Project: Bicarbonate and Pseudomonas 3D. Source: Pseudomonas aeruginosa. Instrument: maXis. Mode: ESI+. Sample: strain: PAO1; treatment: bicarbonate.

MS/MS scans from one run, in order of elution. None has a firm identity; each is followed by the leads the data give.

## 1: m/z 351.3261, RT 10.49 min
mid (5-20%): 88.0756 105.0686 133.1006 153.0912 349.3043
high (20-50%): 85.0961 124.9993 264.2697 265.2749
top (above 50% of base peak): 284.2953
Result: Small ions: 133.1006 C10H13+, 88.0756 C4H10NO+.

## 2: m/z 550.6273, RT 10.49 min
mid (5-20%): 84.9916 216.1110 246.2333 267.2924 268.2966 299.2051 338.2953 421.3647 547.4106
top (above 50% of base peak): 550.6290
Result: Ion formula probably C38H80N+. Some main peaks are unassigned, so the spectrum may be mixed.

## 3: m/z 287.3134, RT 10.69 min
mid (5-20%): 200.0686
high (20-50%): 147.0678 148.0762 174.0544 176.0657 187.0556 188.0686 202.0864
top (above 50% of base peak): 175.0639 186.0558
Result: Not annotated.

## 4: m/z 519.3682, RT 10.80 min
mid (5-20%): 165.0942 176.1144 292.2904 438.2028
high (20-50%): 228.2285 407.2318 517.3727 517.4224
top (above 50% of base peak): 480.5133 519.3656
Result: Ion formula probably C31H51O6+. Some main peaks are unassigned, so the spectrum may be mixed.

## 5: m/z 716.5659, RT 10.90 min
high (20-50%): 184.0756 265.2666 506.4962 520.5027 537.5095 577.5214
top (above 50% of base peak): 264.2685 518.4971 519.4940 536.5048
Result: Losses from the precursor: C6H12O6 to 536.5048.

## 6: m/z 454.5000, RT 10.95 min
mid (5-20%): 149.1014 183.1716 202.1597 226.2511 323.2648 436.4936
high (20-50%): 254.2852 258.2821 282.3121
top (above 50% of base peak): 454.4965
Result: Ion formula probably C30H64NO+. A better scan would help confirm this. Some main peaks are unassigned, so the spectrum may be mixed.

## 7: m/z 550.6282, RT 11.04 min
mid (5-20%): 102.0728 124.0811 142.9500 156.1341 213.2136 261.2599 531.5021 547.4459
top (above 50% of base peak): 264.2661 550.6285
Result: Ion formula probably C38H80N+. Some main peaks are unassigned, so the spectrum may be mixed.

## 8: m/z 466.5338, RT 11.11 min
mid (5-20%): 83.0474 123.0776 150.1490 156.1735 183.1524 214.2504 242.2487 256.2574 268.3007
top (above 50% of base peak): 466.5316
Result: Ion formula probably C32H68N+.

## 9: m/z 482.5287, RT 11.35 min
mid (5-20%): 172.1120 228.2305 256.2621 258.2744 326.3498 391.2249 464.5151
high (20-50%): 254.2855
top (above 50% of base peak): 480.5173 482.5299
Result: Ion formula probably C32H68NO+. A better scan would help confirm this.

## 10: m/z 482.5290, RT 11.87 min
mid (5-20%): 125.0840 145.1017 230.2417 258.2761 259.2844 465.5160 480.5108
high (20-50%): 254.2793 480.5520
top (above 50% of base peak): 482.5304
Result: Ion formula C32H68NO+; adduct and structure open. A better scan would help confirm this.

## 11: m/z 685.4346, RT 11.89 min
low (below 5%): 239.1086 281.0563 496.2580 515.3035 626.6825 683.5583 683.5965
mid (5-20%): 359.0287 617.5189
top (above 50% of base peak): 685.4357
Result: Ion formula C42H63NaO4P+; adduct and structure open. Another ion of the same compound would help confirm this.

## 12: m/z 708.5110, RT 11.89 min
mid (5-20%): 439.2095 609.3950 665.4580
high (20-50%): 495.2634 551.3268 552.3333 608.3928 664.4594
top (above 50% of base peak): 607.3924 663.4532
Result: Losses from the precursor: C2H7N to 663.4532.

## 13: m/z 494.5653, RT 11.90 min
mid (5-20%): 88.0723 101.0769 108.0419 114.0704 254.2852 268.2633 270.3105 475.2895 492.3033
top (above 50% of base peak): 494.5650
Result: Ion formula probably C34H72N+.

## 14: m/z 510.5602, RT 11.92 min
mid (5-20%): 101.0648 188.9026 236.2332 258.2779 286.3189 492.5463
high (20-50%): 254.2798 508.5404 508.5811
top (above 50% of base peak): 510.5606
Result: Ion formula probably C34H72NO+.

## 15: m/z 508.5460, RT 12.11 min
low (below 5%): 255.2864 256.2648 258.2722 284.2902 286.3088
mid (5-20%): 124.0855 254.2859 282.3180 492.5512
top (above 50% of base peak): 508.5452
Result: Ion formula probably C34H70NO+.
